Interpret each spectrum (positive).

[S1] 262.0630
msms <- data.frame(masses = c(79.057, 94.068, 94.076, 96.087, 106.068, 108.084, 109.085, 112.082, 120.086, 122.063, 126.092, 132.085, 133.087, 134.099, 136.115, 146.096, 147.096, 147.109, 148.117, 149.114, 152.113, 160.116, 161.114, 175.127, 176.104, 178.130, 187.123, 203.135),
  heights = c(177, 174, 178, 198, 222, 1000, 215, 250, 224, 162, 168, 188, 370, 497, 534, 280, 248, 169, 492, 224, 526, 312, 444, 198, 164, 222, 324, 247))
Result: No annotation. Eluted at 119 s.

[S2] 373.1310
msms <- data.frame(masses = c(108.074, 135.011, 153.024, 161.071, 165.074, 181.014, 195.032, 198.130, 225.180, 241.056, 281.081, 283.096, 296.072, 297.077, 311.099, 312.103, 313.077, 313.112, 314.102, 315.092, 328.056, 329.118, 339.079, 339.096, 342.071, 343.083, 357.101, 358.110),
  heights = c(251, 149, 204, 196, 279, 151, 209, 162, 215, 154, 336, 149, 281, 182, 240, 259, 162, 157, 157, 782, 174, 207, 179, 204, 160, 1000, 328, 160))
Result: Tentatively Sinensetin, COc1ccc(-c2cc(=O)c3c(OC)c(OC)c(OC)cc3o2)cc1OC or a related isomer (C20H20O7, [M+H]+). Some main peaks are unassigned, so the spectrum may be mixed. Eluted at 130 s.

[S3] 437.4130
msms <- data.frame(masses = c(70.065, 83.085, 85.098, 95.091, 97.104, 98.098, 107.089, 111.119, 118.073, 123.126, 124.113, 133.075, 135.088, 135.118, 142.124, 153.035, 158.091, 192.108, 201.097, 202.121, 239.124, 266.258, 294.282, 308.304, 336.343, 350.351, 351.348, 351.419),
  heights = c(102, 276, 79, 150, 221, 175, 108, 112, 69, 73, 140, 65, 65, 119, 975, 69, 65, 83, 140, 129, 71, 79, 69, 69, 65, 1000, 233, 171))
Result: Tentative composition C27H53N2O2+. Eluted at 135 s.

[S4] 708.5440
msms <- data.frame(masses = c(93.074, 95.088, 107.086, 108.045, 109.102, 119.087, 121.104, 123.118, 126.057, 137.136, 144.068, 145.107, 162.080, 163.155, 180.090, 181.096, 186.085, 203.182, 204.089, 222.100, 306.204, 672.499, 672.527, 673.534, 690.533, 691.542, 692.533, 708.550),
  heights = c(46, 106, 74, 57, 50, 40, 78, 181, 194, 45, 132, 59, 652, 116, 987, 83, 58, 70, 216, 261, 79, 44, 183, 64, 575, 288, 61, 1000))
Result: Tentative composition C41H74NO8+. This spectrum alone may not be enough to confirm it. Some main peaks are unassigned, so the spectrum may be mixed. Eluted at 210 s.

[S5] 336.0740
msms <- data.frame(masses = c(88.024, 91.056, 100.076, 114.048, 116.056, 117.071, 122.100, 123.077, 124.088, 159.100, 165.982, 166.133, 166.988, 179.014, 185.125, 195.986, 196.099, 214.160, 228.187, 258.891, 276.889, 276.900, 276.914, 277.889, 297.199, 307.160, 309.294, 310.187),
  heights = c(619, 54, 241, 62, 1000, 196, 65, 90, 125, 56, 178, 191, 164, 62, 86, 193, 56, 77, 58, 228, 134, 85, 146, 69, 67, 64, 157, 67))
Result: Low-mass fragments fit 124.088 C6H10N3+, 117.071 C9H9+. Eluted at 215 s.

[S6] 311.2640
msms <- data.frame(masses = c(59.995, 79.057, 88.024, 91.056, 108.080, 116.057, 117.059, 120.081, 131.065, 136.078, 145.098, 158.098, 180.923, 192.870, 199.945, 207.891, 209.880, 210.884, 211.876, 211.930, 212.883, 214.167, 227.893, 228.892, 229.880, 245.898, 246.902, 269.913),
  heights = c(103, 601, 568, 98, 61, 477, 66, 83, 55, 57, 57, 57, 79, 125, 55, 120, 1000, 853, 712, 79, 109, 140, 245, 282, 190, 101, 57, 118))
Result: No annotation. Eluted at 222 s.

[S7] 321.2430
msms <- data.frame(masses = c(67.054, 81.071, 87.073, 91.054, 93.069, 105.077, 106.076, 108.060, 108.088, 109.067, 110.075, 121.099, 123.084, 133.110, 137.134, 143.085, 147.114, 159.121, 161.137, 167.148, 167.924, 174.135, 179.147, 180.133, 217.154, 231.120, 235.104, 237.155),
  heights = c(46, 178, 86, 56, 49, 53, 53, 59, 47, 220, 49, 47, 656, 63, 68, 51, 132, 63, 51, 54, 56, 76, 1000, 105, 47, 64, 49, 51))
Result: Tentative composition C18H34NaO3+. This spectrum alone may not be enough to confirm it. Some main peaks are unassigned, so the spectrum may be mixed. Eluted at 233 s.

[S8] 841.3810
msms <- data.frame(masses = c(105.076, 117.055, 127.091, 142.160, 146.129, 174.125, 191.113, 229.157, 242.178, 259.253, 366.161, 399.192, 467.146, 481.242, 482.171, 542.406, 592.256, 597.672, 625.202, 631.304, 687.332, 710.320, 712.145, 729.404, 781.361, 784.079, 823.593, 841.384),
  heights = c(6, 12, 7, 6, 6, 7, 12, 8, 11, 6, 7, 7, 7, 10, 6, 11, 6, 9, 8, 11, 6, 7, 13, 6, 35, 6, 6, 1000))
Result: Precursor loses C2H4O2 to 781.361. Low-mass fragments fit 146.129 C6H16N3O+, 142.160 C9H20N+, 117.055 C5H9O3+. Eluted at 260 s.

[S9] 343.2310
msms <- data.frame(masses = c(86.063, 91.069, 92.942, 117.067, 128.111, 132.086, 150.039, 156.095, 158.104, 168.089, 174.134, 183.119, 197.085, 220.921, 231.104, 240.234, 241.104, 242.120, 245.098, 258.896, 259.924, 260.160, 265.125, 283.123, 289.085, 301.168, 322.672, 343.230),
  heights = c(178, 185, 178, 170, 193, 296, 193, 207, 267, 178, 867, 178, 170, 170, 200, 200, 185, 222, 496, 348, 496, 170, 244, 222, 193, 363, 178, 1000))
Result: Low-mass fragments fit 117.067 C4H9N2O2+. Eluted at 271 s.

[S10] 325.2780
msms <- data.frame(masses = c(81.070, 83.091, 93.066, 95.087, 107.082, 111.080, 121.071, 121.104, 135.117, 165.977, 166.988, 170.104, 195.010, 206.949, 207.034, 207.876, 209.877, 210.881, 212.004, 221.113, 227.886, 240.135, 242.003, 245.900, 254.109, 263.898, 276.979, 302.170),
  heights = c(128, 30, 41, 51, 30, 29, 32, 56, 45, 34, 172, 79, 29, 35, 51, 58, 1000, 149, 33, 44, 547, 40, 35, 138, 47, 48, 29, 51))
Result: Low-mass fragments fit 81.070 C6H9+. Eluted at 274 s.

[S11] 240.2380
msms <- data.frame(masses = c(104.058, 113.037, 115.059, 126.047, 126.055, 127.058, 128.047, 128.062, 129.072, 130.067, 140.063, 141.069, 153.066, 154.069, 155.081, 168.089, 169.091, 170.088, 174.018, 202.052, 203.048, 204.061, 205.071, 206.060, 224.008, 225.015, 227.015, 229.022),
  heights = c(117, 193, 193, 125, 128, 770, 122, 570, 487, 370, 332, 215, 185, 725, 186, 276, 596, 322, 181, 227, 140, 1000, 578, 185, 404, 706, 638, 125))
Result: No annotation. Eluted at 326 s.

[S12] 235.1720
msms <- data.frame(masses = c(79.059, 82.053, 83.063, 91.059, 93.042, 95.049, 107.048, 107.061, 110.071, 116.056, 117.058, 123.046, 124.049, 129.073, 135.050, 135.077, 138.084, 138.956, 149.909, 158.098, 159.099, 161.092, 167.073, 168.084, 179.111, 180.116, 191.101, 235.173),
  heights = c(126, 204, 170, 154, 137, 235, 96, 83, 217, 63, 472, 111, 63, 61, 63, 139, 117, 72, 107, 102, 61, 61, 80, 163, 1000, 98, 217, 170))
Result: Unassigned. Eluted at 332 s.

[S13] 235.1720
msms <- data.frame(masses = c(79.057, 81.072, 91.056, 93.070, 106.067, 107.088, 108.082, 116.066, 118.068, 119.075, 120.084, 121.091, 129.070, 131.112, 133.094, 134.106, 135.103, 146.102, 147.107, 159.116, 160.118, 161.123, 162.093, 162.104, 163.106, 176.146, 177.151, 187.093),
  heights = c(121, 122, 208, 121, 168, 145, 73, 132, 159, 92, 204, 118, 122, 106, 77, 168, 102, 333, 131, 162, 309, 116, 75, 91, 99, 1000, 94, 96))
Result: Unknown. Eluted at 367 s.

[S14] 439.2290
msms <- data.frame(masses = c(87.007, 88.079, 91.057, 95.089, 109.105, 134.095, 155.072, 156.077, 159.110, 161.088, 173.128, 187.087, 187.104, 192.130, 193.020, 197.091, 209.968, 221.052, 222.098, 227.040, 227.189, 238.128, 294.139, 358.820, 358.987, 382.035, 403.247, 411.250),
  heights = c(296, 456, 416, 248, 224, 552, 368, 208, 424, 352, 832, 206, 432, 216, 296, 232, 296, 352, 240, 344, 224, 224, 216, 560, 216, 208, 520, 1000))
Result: Low-mass fragments fit 155.072 C8H11O3+. Eluted at 385 s.

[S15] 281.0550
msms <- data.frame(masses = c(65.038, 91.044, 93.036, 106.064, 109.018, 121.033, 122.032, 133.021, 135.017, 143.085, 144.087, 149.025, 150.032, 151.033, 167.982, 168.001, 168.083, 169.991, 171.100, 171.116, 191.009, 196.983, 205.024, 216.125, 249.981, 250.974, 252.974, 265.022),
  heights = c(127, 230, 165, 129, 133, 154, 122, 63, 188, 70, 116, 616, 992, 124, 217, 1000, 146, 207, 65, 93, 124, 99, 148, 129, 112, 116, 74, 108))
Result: Tentative composition C13H10N2NaO4+. Eluted at 392 s.

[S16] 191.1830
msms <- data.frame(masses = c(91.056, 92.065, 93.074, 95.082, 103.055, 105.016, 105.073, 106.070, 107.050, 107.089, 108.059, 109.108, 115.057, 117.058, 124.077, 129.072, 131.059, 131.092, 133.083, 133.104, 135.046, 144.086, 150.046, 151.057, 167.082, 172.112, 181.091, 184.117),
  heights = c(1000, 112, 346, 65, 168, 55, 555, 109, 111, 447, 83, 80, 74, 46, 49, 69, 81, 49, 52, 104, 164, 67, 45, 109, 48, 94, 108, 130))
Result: No annotation. Eluted at 407 s.

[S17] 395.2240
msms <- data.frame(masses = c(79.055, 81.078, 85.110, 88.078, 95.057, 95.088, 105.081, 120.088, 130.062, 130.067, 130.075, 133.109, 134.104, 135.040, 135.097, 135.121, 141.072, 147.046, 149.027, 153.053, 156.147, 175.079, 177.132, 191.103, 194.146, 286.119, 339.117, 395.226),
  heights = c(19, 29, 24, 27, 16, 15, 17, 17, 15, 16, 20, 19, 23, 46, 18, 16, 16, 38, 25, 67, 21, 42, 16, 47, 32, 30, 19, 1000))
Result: Low-mass fragments fit 141.072 C11H9+, 79.055 C6H7+. Eluted at 448 s.

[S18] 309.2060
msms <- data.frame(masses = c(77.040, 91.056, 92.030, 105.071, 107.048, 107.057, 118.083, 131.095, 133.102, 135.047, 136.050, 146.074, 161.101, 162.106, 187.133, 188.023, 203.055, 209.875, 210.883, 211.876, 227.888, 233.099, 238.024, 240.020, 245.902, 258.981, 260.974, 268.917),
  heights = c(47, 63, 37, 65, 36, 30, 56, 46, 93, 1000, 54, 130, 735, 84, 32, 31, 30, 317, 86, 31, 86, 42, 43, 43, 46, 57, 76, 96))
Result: Low-mass fragments fit 133.102 C10H13+, 105.071 C8H9+. Eluted at 466 s.

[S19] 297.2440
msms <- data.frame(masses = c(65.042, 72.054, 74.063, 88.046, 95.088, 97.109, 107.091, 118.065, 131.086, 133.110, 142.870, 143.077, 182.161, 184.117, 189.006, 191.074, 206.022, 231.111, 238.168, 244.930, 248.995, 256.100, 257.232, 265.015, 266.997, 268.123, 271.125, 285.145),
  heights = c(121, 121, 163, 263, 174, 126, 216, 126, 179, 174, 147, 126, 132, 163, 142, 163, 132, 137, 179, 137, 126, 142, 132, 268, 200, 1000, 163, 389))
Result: Not annotated. Eluted at 468 s.

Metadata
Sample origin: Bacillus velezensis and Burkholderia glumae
Instrument: Xevo G2 Q-Tof
Preparation in this study: Extracts from agar cultures analysed by LC-MS on a Xevo G2 Q-Tof, centroid data; three injections per sample.
Run details: setting: co-culture zone, pathogen side; treatment: co-culture with B. glumae
Title: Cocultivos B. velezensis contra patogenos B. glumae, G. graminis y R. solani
